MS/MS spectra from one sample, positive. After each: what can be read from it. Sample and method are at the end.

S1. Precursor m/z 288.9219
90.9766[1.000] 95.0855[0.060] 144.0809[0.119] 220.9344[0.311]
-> No formula scored well. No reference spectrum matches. Elutes at 199 s.

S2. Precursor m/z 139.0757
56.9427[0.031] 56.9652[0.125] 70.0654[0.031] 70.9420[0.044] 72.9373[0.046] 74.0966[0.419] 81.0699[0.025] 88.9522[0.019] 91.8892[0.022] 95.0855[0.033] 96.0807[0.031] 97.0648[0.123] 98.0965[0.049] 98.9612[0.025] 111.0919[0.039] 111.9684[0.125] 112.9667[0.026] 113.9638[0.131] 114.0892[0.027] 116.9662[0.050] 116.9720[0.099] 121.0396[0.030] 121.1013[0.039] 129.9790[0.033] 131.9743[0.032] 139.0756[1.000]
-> Ion formula probably C8H11O2+. The call may need more than this one scan. Elutes at 210 s.

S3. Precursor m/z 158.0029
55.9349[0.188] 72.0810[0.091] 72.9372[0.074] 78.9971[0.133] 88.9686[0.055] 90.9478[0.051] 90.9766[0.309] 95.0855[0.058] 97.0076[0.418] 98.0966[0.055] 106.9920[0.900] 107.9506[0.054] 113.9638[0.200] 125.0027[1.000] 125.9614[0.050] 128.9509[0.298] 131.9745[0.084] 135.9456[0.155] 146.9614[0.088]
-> No formula scored well. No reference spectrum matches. Elutes at 209 s.

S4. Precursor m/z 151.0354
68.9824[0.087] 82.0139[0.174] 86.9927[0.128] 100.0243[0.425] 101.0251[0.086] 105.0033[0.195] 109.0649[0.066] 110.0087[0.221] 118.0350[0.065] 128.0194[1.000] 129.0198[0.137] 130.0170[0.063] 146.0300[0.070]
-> Reads as magnesium adduct ion (MgC5H7N2O2+). Confidence 0.79. Elutes at 210 s.

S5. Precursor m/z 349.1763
90.9767[0.074] 226.0536[0.047] 229.1335[0.097](C14H17N2O+) 257.1283[1.000](C15H17N2O2+ loss of C3H8O3) 258.1316[0.229] 259.1445[0.041](C15H19N2O2+ loss of C3H6O3) 271.0602[0.046] 285.1232[0.196](C16H17N2O3+ loss of C2H8O2) 303.1338[0.487](C16H19N2O4+ loss of C2H6O) 304.1373[0.101]
-> Ion C18H25N2O5+, likely [M+H]+ of C18H24N2O5; structure open. Confidence 0.72. Elutes at 207 s.

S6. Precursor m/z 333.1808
84.0808[0.069](C5H10N+) 90.9766[0.099] 91.8884[0.050] 97.0646[0.049](C6H9O+) 99.0442[0.051](C5H7O2+) 101.0597[0.044](C5H9O2+) 107.0856[0.054](C8H11+) 115.0753[0.054](C6H11O2+) 120.0808[0.077](C8H10N+) 128.9536[0.102] 134.0966[0.088](C9H12N+) 136.0757[0.071](C8H10NO+) 138.0915[0.154](C8H12NO+) 152.0707[0.140](C8H10NO2+) 161.1324[0.083](C12H17+) 162.0912[0.075](C10H12NO+) 164.0705[0.604](C9H10NO2+) 210.1126[0.136](C11H16NO3+) 243.1492[0.114](C15H19N2O+ loss of C3H6O3) 245.1283[0.060](C14H17N2O2+ loss of C4H8O2) 257.1647[1.000](C16H21N2O+ loss of C2H4O3) 258.1678[0.246] 260.1518[0.046] 289.1551[0.052](C16H21N2O3+ loss of C2H4O) 301.1549[0.269](C17H21N2O3+ loss of CH4O) 302.1604[0.142] 333.1805[0.525](precursor)
-> Ion C18H25N2O4+, likely [M+H]+ of C18H24N2O4; structure open. This scan alone may not settle the call. Confidence 0.91. Elutes at 209 s.

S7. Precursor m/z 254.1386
56.8998[0.045] 57.0544[0.049] 89.0596[0.059](C4H9O2+) 91.8876[0.068] 95.0854[0.097](C7H11+) 97.0648[0.074](C6H9O+) 101.0596[0.069](C5H9O2+) 109.1012[0.132](C8H13+) 111.0805[0.072](C7H11O+) 119.0856[0.087](C9H11+) 121.1011[0.099](C9H13+) 123.0807[0.165](C8H11O+) 137.0965[0.171](C9H13O+) 145.1013[0.160](C11H13+) 154.1226[0.104](C9H16NO+) 159.1165[0.063](C12H15+ loss of CH5NO4) 163.0751[0.263](C10H11O2+ loss of C3H9NO2) 167.0855[0.127] 179.1069[0.196](C11H15O2+ loss of C2H5NO2) 180.1380[0.083](C11H18NO+ loss of C2H2O3) 191.1069[1.000](C12H15O2+ loss of CH5NO2) 203.1491[0.065] 210.1488[0.594](C12H20NO2+ loss of CO2) 219.1014[0.815](C13H15O3+ loss of H2O + NH3) 220.1048[0.221] 222.1486[0.116] 227.1283[0.092](C12H19O4+ loss of HCN) 232.9279[0.134] 236.1642[0.116] 254.1385[0.572](precursor)
-> The ion is C13H20NO4+. This scan alone may not settle the call. Confidence 0.97. Elutes at 208 s.

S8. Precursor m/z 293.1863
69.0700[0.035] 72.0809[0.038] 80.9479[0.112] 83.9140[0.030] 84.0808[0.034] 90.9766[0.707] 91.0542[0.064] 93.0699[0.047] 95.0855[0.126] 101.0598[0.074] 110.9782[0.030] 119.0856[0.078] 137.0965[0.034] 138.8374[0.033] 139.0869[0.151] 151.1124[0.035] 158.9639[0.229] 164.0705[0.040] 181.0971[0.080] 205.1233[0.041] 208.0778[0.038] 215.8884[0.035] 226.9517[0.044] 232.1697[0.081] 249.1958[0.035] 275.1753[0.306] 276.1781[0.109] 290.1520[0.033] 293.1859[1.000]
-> Ion formula probably C16H25N2O3+. Elutes at 202 s.

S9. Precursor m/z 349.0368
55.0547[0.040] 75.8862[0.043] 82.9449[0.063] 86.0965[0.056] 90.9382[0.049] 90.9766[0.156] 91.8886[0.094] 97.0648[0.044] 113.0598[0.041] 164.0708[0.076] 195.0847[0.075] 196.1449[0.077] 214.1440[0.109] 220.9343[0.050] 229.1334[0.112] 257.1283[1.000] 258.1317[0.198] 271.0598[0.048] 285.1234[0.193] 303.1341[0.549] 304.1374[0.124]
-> The ion is C12H14KN4O4S+. This ion alone may not settle the call. Some main peaks are unassigned, so the spectrum may be mixed. Elutes at 203 s.

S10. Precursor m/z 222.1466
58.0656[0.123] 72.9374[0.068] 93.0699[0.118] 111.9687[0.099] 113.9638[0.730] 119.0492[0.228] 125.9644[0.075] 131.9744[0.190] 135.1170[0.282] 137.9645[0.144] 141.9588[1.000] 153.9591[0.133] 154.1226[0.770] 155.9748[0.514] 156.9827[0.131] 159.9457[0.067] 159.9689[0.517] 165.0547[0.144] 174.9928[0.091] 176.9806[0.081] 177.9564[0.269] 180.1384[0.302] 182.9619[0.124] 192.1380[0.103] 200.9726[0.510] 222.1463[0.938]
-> The ion is C11H21NNaO2+. This ion alone may not settle the call. Some main peaks are unassigned, so the spectrum may be mixed. Elutes at 205 s.

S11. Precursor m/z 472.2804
52.9415[0.070] 58.9958[0.066] 64.0875[0.063] 86.0967[0.075](C5H12N+) 168.1266[0.062] 201.0456[0.068] 207.1127[0.288](C11H15N2O2+) 256.7430[0.079] 260.2232[0.074] 298.8558[0.073] 329.1850[0.101] 330.1943[0.378](C19H26N2O3+•) 331.2011[0.188](C19H27N2O3+) 332.0259[0.069] 347.1973[0.109](C19H27N2O4+) 348.2043[1.000](C19H28N2O4+•) 349.2073[0.218] 371.6926[0.075] 389.7831[0.083] 403.0749[0.079] 420.7447[0.080] 436.6835[0.077] 454.2693[0.098](C26H36N3O4+ loss of H2O) 472.2808[0.926](precursor)
-> Ion formula probably C26H38N3O5+. This ion alone may not settle the call. Confidence 0.76. Elutes at 198 s.

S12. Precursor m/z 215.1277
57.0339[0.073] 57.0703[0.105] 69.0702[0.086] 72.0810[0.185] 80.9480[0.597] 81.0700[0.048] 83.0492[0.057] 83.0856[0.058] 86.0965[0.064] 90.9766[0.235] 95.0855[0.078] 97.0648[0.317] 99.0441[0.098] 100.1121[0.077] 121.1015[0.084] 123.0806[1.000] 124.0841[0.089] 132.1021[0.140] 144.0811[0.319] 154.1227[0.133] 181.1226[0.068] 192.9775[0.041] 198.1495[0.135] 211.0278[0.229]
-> Ion C11H19O4+, likely [M+H]+ of C11H18O4; structure open. Some main peaks are unassigned, so the spectrum may be mixed. Elutes at 205 s.

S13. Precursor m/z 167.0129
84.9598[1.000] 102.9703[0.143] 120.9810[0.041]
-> Reads as inorganic or metal-containing ion. Confidence 0.80. Elutes at 197 s.

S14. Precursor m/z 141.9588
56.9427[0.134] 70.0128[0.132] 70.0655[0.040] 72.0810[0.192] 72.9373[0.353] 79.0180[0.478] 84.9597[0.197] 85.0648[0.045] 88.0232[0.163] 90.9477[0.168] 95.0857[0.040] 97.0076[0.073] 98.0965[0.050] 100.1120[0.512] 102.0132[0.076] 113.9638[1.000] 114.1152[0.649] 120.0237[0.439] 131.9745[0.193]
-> Reads as iron adduct ion (FeC3H4NO2+). Confidence 0.97. Elutes at 209 s.

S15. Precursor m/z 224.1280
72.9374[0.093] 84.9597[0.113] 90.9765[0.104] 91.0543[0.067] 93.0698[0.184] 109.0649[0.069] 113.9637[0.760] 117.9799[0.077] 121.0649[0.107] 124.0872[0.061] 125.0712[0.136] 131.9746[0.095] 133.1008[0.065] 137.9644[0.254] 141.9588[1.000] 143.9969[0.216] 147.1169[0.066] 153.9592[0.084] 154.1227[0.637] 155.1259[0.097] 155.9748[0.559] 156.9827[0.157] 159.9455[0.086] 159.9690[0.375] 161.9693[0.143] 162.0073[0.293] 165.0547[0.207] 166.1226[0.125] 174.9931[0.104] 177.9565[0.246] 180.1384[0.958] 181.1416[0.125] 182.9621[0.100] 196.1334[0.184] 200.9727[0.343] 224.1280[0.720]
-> Ion formula probably C12H18NO3+. Possibly formed in the source. Some main peaks are unassigned, so the spectrum may be mixed. Elutes at 204 s.

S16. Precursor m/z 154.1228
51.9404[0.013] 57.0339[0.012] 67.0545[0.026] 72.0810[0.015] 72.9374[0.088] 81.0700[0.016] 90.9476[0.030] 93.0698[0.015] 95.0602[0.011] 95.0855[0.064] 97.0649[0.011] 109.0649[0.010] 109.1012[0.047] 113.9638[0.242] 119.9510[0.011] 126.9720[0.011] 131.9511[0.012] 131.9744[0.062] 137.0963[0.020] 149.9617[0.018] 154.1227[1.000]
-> Reads as inorganic or metal-containing ion. Confidence 0.80. Elutes at 198 s.

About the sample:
Source: Homo sapiens
MS platform: Q Exactive
Preparation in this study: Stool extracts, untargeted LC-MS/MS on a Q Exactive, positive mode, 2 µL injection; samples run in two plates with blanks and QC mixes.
Method: positive mode, Q Exactive
Clinical group: schizophrenia
Material: stool
Title: Schizophrenia and aging study
